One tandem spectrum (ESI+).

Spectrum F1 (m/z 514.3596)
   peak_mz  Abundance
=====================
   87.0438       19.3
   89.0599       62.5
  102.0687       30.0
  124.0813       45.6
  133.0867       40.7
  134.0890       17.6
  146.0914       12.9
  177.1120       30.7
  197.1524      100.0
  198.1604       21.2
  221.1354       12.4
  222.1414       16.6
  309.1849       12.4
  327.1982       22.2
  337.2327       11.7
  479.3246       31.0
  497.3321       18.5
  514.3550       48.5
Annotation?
Neutral losses: NH3 to 497.3321. Small ions: 146.0914 C5H12N3O2+, 89.0599 C4H9O2+, 87.0438 C4H7O2+. Commonly read as 89.0599 (polyethylene glycol unit), though other structures fit. No confident formula. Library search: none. tR 281 s.

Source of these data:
Organism or sample type: Homo sapiens
Instrument: maXis
Study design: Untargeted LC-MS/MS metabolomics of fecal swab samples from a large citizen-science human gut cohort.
Material: feces
Extract: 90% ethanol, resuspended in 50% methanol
Clinical group: unhealthy (not otherwise specified)
Dataset: AmericanGut3K dataset
Keywords: Fecal
